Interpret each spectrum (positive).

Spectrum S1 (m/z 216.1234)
strong (>30%): 116.0707 [C5H10NO2+] 216.1233 [precursor]
medium (5-30%): 55.0547 [C4H7+] 70.0656 [C4H8N+] 72.0811 [C4H10N+] 84.0808 [C5H10N+] 100.0757 [C5H10NO+] 101.0598 [C5H9O2+] 112.0757 [C6H10NO+] 130.0863 [C6H12NO2+] 156.1019 [C8H14NO2+]
weak (<5%): 74.0603 [C3H8NO+] 86.0966 [C5H12N+] 117.0739
Best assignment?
Tentative composition C10H18NO4+. Class: Carboxylic acids and derivatives. tR 33 s.
Structure candidates for C10H17NO4 [M+H]+, most likely first: CC(O)C(C)C(=O)N1CCCC1C(=O)O (in silico), p=0.07; 1-(2-hydroxy-3-methylbutanoyl)pyrrolidine-2-carboxylic acid, CC(C)C(O)C(=O)N1CCCC1C(=O)O, p=0.06; 3-hydroxypentanoyl proline, CCC(O)CC(=O)N1CCCC1C(=O)O (in silico), p=0.03; none of these, p=0.84

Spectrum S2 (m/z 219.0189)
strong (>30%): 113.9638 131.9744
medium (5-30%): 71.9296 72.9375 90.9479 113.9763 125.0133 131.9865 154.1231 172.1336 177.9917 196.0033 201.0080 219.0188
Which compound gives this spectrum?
Probably not a sample metabolite as such: iron adduct ion, FeC6H13NO4+. tR 66 s.

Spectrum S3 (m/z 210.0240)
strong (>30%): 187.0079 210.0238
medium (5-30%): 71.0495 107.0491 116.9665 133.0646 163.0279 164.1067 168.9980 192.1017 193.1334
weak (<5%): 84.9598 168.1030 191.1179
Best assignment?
No confident match or formula. tR 66 s.

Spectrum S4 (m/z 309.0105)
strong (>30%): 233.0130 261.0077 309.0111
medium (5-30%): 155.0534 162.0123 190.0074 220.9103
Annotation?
Losses from the precursor: CH4S to 261.0077. Ranked ion formulas (unconfirmed): C11H9N4O3S2+ (score 0.58, explains 83%). The first would be C11H8N4O3S2 as [M+H]+. Assuming C11H9N4O3S2+: fragments: 233.0130 C9H5N4O2S+, 162.0123 C7H4N3S+. tR 99 s.

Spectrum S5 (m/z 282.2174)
strong (>30%): 72.0811 [C4H10N+] 113.1075 [C6H13N2+]
medium (5-30%): 78.9888 79.9886 89.0600 96.0809 [C6H10N+] 142.1229 [C8H16NO+] 264.0197 264.8734 276.3118
Annotation?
Likely formula C15H27N3O2 ([M+H]+, ion C15H28N3O2+). tR 114 s.

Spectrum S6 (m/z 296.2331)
strong (>30%): 113.1074 [C6H13N2+]
medium (5-30%): 72.0811 [C4H10N+] 86.0967 [C5H12N+] 96.0807 [C6H10N+] 156.1384 [C9H18NO+] 232.9282 250.9391 296.2324 [precursor]
weak (<5%): 58.0352 59.9368 116.0699
Which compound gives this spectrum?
Tentative composition C16H30N3O2+. tR 137 s.
Structure candidates for C16H29N3O2 [M+H]+, most likely first: CC(C)CC(=O)NC(C(=O)N1CC2CNCC2C1)C(C)C, p=0.09; CN1CCN(CCC(=O)OC2CC3CCC(C2)N3C)CC1, p=0.04; none of these, p=0.87

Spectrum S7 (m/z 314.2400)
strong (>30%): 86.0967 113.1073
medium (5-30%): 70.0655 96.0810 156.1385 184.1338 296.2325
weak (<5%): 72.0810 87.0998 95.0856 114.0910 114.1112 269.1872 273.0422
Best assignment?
Small ions: 113.1073 C6H13N2+, 96.0810 C6H10N+, 86.0967 C5H12N+, 70.0655 C4H8N+. Commonly read as 86.0967 (leucine or isoleucine immonium), though other structures fit. tR 150 s.

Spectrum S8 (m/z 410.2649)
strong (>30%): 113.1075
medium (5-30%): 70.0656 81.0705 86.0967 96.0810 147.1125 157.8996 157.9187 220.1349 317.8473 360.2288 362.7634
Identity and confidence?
Ranked ion formulas (unconfirmed): C21H36N3O5+ (score 0.60, explains 68%). The first would be C21H35N3O5 as [M+H]+. Assuming C21H36N3O5+: peaks explained: 360.2288 C20H30N3O3+, 147.1125 C6H15N2O2+, 113.1075 C6H13N2+, 96.0810 C6H10N+, 86.0967 C5H12N+, 81.0705 C6H9+, 70.0656 C4H8N+. tR 168 s.

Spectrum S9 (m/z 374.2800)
strong (>30%): 86.0965 [C5H12N+] 99.0917 [C5H11N2+] 338.2529 356.2678
medium (5-30%): 72.0810 [C4H10N+] 73.9987 84.0808 [C5H10N+] 110.0362 141.1135 170.1541 [C10H20NO+] 197.1294 [C10H17N2O2+] 324.2391 330.6648 374.2807 [precursor]
Identity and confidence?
Tentative composition C22H36N3O2+. tR 169 s.
Structure candidates for C22H35N3O2 [M+H]+, most likely first: CCCCCCOc1c(OC)cc(NC(C)CCCN)c2nccc(C)c12, p=0.16; none of these, p=0.84

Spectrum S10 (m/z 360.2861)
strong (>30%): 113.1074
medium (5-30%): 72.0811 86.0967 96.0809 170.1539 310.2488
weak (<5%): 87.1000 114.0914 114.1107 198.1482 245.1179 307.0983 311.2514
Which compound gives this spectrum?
Small ions: 170.1539 C10H20NO+, 113.1074 C6H13N2+, 96.0809 C6H10N+, 86.0967 C5H12N+, 72.0811 C4H10N+. Ranked ion formulas (unconfirmed): C18H38N3O4+ (score 0.50, explains 85%). tR 182 s.

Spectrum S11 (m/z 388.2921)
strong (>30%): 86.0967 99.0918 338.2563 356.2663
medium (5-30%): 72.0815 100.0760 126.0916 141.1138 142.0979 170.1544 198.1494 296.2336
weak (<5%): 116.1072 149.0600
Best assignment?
Losses from the precursor: CH4O to 356.2663. Ranked ion formulas (unconfirmed): C18H38N5O4+ (score 0.52, explains 97%). The first would be C18H37N5O4 as [M+H]+. Assuming C18H38N5O4+: fragments: 356.2663 C17H34N5O3+, 338.2563 C17H32N5O2+, 296.2336 C16H30N3O2+, 198.1494 C11H20NO2+, 170.1544 C10H20NO+, 149.0600 C9H9O2+, 142.0979 C6H12N3O+, 141.1138 C6H13N4+, 126.0916 C7H12NO+, 116.1072 C6H14NO+, 100.0760 C5H10NO+, 99.0918 C5H11N2+, 86.0967 C5H12N+, 72.0815 C4H10N+. tR 184 s.

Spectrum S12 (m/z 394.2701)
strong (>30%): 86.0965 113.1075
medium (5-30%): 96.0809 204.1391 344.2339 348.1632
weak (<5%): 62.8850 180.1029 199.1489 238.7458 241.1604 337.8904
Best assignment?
Ranked ion formulas (unconfirmed): C21H36N3O4+ (score 0.80, explains 73%). The first would be C21H35N3O4 as [M+H]+. Assuming C21H36N3O4+: assigned ions: 344.2339 C20H30N3O2+, 204.1391 C13H18NO+, 199.1489 C15H19+, 113.1075 C6H13N2+, 96.0809 C6H10N+, 86.0965 C5H12N+. tR 191 s.

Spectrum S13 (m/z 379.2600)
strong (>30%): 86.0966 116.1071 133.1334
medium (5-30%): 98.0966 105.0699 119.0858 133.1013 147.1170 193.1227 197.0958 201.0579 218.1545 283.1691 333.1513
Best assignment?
Small ions: 147.1170 C11H15+, 133.1334 C6H17N2O+, 133.1013 C10H13+, 119.0858 C9H11+, 116.1071 C6H14NO+, 105.0699 C8H9+, 98.0966 C6H12N+, 86.0966 C5H12N+. Commonly read as 86.0966 (leucine or isoleucine immonium), though other structures fit. Ranked ion formulas (unconfirmed): C21H35N2O4+ (score 0.21, explains 86%). tR 200 s.

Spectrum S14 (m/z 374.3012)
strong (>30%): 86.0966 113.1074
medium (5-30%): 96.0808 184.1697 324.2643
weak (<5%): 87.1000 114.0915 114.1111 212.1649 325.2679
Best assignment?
Small ions: 113.1074 C6H13N2+, 96.0808 C6H10N+, 86.0966 C5H12N+. Commonly read as 86.0966 (leucine or isoleucine immonium), though other structures fit. Ranked ion formulas (unconfirmed): C19H40N3O4+ (score 0.27, explains 88%). tR 203 s.

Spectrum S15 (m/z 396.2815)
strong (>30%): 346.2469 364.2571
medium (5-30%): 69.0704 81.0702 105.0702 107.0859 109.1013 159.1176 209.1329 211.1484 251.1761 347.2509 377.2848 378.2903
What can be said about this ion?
Losses from the precursor: CH4O to 364.2571. Small ions: 159.1176 C12H15+, 109.1013 C8H13+, 107.0859 C8H11+, 105.0702 C8H9+, 81.0702 C6H9+, 69.0704 C5H9+. tR 203 s.

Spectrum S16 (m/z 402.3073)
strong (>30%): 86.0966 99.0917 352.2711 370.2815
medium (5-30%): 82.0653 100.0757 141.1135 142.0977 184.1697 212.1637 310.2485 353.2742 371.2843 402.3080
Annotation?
Losses from the precursor: CH4O to 370.2815. Small ions: 142.0977 C6H12N3O+, 141.1135 C6H13N4+, 100.0757 C5H10NO+, 99.0917 C5H11N2+, 86.0966 C5H12N+, 82.0653 C5H8N+. Commonly read as 86.0966 (leucine or isoleucine immonium), though other structures fit. tR 207 s.

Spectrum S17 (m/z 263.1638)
strong (>30%): 263.1642 [precursor]
medium (5-30%): 81.0701 [C6H9+] 93.0700 [C7H9+] 95.0856 [C7H11+] 105.0700 [C8H9+] 107.0854 [C8H11+] 119.0855 [C9H11+] 121.1014 [C9H13+] 131.0854 [C10H11+] 147.0804 [C10H11O+] 147.1172 [C11H15+] 199.1469 217.1588 [C15H21O+] 245.1538 [C16H21O2+]
What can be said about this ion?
[M+H-H2O]+ of C16H24O4, probably CC1CCCC=CC2CC(O)CC2C(O)C=CC(=O)O1. tR 214 s.
Structure candidates, most likely first: CC1CCCC=CC2CC(O)CC2C(O)C=CC(=O)O1 as [M+H-H2O]+, p=0.80; C=C1CCC2C1CC1=C(C)C(=O)OC1(C)CC2(C)O as [M+H]+, p=0.04; none of these, p=0.16

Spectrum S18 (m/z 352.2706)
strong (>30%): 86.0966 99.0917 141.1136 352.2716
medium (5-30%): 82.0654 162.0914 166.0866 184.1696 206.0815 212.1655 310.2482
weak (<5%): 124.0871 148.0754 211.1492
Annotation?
Ranked ion formulas (unconfirmed): C18H34N5O2+ (score 0.87, explains 92%). The first would be C18H33N5O2 as [M+H]+. Assuming C18H34N5O2+: assigned ions: 310.2482 C17H32N3O2+, 212.1655 C12H22NO2+, 184.1696 C11H22NO+, 166.0866 C9H12NO2+, 162.0914 C10H12NO+, 141.1136 C6H13N4+, 99.0917 C5H11N2+, 86.0966 C5H12N+, 82.0654 C5H8N+. tR 214 s.

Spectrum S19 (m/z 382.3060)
strong (>30%): 113.1074 [C6H13N2+] 324.2650 [C18H34N3O2+]
medium (5-30%): 86.0965 [C5H12N+] 96.0809 [C6H10N+] 136.1123 [C9H14N+] 154.1230 [C9H16NO+] 184.1700 [C11H22NO+] 236.0914 283.1678
weak (<5%): 81.0702 121.1008 157.1011 197.1325 365.2092
Which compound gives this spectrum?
Tentative composition C21H40N3O3+. tR 222 s.

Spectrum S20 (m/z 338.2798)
strong (>30%): 86.0966 [C5H12N+] 113.1074 [C6H13N2+]
medium (5-30%): 96.0809 [C6H10N+] 198.1854 [C12H24NO+] 338.2802 [precursor]
weak (<5%): 69.0703 114.1107 119.0860 152.1073 194.1185 213.1296 226.1806 275.0584 321.2205
What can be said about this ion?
Tentative composition C19H36N3O2+. tR 225 s.

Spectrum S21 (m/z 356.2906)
strong (>30%): 86.0966 [C5H12N+] 113.1074 [C6H13N2+] 232.0947
medium (5-30%): 96.0809 [C6H10N+] 198.1861 [C12H24NO+] 214.0844 338.2797 [C19H36N3O2+]
weak (<5%): 93.0700 107.0861 114.0915 114.1108 126.0917 339.1967 339.2348
Identity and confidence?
Tentative composition C19H38N3O3+. Another ion of the same compound would help confirm this. tR 226 s.

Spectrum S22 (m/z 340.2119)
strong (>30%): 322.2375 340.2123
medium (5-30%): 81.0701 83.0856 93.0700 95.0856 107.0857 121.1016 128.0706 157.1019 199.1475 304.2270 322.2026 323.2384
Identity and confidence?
Tentative composition C18H30NO5+. tR 238 s.

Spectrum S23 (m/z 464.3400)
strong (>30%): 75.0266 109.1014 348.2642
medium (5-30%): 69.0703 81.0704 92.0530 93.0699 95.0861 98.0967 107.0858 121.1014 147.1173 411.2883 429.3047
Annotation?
Losses from the precursor: H2O + NH3 to 429.3047. Small ions: 147.1173 C11H15+, 121.1014 C9H13+, 109.1014 C8H13+, 107.0858 C8H11+, 98.0967 C6H12N+, 95.0861 C7H11+, 93.0699 C7H9+, 81.0704 C6H9+, 69.0703 C5H9+. tR 291 s.

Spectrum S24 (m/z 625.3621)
strong (>30%): 150.0915 [C9H12NO+] 182.1177 [C10H16NO2+] 291.1686 307.2009 [C17H27N2O3+]
medium (5-30%): 108.0807 [C7H10N+] 166.0867 [C9H12NO2+] 208.0976 [C11H14NO3+] 289.1381 333.1835 370.4241
Best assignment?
Tentative composition C34H49N4O7+. tR 295 s.

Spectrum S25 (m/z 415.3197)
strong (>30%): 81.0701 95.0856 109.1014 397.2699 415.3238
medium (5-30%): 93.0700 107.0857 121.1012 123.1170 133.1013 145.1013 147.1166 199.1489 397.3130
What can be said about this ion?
Small ions: 147.1166 C11H15+, 145.1013 C11H13+, 133.1013 C10H13+, 123.1170 C9H15+, 121.1012 C9H13+, 109.1014 C8H13+, 107.0857 C8H11+, 95.0856 C7H11+, 93.0700 C7H9+, 81.0701 C6H9+. tR 299 s.

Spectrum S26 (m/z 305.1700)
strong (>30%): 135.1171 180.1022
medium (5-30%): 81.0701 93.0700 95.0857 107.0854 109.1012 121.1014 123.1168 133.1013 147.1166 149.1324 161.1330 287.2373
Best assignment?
Small ions: 161.1330 C12H17+, 149.1324 C11H17+, 147.1166 C11H15+, 135.1171 C10H15+, 133.1013 C10H13+, 123.1168 C9H15+, 121.1014 C9H13+, 109.1012 C8H13+, 107.0854 C8H11+, 95.0857 C7H11+, 93.0700 C7H9+, 81.0701 C6H9+. Ranked ion formulas (unconfirmed): C13H25N2O6+ (score 0.45, explains 91%). tR 302 s.

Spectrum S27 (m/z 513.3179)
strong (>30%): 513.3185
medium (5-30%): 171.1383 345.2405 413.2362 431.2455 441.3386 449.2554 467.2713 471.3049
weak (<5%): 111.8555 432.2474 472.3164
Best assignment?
The ion is C29H46NaO6+. Another ion of the same compound would help confirm this. tR 313 s.

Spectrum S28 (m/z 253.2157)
strong (>30%): 135.1166 [C10H15+] 141.0911 [C8H13O2+] 155.0857 171.1170 197.1324 209.1904 [C14H25O+] 211.1479 253.2173 [precursor]
medium (5-30%): 69.0703 [C5H9+] 83.0857 [C6H11+] 95.0857 [C7H11+] 125.0961 [C8H13O+] 153.1273 [C10H17O+] 191.1799 [C14H23+]
Identity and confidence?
Tentative composition C16H29O2+. tR 333 s.

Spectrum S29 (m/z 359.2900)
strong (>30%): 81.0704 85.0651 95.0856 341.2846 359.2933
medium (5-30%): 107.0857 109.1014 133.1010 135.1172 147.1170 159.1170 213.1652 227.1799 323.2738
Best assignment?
Small ions: 159.1170 C12H15+, 147.1170 C11H15+, 135.1172 C10H15+, 133.1010 C10H13+, 109.1014 C8H13+, 107.0857 C8H11+, 95.0856 C7H11+, 85.0651 C5H9O+, 81.0704 C6H9+. tR 333 s.

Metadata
Organism: Rattus norvegicus
Acquired on: Q Exactive
Preparation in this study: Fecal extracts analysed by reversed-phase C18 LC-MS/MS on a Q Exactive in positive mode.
Material: feces
Treatment: prebiotic diet
Setting: normal light-dark cycle
Title: ONR Primary - Rat - fecal
Accession: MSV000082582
